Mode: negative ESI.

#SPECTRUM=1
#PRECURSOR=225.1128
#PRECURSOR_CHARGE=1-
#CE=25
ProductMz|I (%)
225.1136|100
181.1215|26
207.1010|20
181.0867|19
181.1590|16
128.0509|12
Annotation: Best ion formula, uncertain: C12H17O4-. This scan alone may not settle the call. The spectrum may be mixed. RT = 1354 s

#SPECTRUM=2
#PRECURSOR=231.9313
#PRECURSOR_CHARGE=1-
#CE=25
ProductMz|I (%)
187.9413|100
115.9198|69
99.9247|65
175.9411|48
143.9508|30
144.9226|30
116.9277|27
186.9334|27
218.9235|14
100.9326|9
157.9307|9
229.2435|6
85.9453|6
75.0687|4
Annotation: Likely inorganic or metal-containing ion. Estimated probability 0.80. RT = 1356 s

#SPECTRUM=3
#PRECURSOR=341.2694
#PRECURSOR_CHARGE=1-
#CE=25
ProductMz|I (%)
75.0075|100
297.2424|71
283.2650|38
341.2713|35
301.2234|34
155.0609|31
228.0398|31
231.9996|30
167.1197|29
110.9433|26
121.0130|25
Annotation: Best ion formula, uncertain: C20H37O4-. This scan alone may not settle the call. RT = 1357 s

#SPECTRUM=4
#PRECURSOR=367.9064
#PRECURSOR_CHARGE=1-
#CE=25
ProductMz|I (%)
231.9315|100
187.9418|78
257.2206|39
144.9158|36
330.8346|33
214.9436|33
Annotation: Likely inorganic or metal-containing ion. Estimated probability 0.65. RT = 1357 s

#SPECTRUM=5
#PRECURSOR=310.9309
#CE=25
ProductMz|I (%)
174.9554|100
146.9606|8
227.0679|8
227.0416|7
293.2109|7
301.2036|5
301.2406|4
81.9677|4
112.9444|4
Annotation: Likely inorganic or metal-containing ion. Estimated probability 0.80. The spectrum may be mixed. RT = 1358 s

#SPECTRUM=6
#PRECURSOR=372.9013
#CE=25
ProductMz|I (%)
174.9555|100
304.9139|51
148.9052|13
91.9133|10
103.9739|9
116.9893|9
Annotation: Likely inorganic or metal-containing ion. This scan alone may not settle the call. Estimated probability 0.78. RT = 1359 s

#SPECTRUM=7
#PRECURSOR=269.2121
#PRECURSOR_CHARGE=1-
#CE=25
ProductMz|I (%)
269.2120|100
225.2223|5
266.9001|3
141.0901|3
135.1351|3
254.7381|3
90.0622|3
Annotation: Best ion formula, uncertain: C16H29O3-. This scan alone may not settle the call. RT = 1359 s

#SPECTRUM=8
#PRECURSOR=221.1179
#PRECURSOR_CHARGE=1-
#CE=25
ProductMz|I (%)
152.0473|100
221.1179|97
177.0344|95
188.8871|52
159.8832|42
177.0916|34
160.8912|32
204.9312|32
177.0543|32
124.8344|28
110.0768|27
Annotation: Best ion formula, uncertain: C13H17O3-. The spectrum may be mixed. RT = 1359 s

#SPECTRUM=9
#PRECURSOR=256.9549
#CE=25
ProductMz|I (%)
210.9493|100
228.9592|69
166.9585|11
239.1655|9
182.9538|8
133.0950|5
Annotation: Likely inorganic or metal-containing ion. Estimated probability 0.80. RT = 1360 s

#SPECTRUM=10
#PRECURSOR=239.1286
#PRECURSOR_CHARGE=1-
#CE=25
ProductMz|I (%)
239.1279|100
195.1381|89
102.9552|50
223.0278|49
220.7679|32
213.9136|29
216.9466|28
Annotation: Best ion formula, uncertain: C13H19O4-. This scan alone may not settle the call. The spectrum may be mixed. RT = 1361 s

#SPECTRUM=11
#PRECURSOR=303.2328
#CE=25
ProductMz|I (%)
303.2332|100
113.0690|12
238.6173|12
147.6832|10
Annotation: Best ion formula, uncertain: C20H31O2-. This scan alone may not settle the call. RT = 1361 s

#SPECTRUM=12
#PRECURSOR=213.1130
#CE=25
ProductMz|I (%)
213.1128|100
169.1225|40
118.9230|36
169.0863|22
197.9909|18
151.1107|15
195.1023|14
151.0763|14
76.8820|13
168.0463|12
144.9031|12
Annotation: Best ion formula, uncertain: C11H17O4-. The spectrum may be mixed. RT = 1363 s

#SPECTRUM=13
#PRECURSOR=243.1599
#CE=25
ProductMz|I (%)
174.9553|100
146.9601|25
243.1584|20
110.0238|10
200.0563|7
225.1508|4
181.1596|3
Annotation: Best ion formula, uncertain: C13H23O4-. Some main peaks are unassigned, so the spectrum may be mixed. The spectrum may be mixed. RT = 1364 s

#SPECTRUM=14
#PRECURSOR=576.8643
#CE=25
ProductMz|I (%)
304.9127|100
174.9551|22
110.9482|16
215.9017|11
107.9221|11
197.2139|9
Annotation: Likely inorganic or metal-containing ion. This scan alone may not settle the call. Estimated probability 0.78. RT = 1364 s

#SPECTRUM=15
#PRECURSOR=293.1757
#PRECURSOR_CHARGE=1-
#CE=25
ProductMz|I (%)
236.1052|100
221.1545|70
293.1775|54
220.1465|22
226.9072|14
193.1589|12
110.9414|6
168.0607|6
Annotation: Ranked ion formulas (unconfirmed): C17H25O4- 0.78. If C17H25O4-: fragment formulas: 221.1545 C14H21O2-, 193.1589 C13H21O-. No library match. RT = 1365 s

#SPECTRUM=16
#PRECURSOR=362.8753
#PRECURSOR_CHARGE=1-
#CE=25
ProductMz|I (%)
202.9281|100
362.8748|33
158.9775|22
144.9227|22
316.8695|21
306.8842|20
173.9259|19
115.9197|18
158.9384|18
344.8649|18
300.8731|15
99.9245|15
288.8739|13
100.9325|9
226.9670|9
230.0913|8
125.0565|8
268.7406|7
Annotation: Likely inorganic or metal-containing ion. Estimated probability 0.80. RT = 1366 s

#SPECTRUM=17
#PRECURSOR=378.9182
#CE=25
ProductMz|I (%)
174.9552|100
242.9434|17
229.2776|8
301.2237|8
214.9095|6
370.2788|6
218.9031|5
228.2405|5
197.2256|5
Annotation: Likely inorganic or metal-containing ion. This scan alone may not settle the call. Estimated probability 0.78. RT = 1367 s

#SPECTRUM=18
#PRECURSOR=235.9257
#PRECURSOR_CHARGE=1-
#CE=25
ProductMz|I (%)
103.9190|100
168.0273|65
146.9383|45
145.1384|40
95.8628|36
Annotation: Likely inorganic or metal-containing ion. Estimated probability 0.65. RT = 1369 s

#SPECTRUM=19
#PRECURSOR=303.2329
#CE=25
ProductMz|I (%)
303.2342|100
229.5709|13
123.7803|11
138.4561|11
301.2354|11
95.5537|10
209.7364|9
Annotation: Best ion formula, uncertain: C20H31O2-. This scan alone may not settle the call. RT = 1370 s

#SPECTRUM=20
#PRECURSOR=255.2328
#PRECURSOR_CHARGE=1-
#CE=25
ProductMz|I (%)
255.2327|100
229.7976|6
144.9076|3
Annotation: Composition C16H31O2-; not identified further. May be an in-source fragment. RT = 1370 s

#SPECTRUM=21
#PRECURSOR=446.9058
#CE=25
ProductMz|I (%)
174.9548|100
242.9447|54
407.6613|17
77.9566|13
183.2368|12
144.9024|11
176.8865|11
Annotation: Likely inorganic or metal-containing ion. Estimated probability 0.65. RT = 1371 s

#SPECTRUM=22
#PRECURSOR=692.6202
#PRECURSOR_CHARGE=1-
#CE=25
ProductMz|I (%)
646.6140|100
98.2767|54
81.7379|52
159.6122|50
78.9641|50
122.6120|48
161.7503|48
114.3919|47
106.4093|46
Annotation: Best ion formula, uncertain: C43H82NO5-. This scan alone may not settle the call. Some main peaks are unassigned, so the spectrum may be mixed. RT = 1374 s

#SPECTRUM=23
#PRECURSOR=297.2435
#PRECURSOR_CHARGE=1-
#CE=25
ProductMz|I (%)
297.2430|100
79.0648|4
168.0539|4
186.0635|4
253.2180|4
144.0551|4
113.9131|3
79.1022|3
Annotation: Composition C18H33O3-; not identified further. This scan alone may not settle the call. RT = 1375 s

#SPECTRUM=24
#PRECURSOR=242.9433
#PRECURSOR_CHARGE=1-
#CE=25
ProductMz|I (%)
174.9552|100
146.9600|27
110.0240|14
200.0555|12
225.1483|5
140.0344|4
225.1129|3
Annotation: Likely inorganic or metal-containing ion. Estimated probability 0.80. The spectrum may be mixed. RT = 1376 s

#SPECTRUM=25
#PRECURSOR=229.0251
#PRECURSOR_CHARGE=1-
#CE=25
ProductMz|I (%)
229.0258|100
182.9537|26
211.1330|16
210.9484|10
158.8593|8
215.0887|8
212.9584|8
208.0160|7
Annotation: Likely inorganic or metal-containing ion. This scan alone may not settle the call. Estimated probability 0.78. The spectrum may be mixed. RT = 1376 s

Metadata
Acquired on: Thermo Q Exactive Plus Orbitrap
Run type: pooled QC
Method: negative mode, reversed phase C18
This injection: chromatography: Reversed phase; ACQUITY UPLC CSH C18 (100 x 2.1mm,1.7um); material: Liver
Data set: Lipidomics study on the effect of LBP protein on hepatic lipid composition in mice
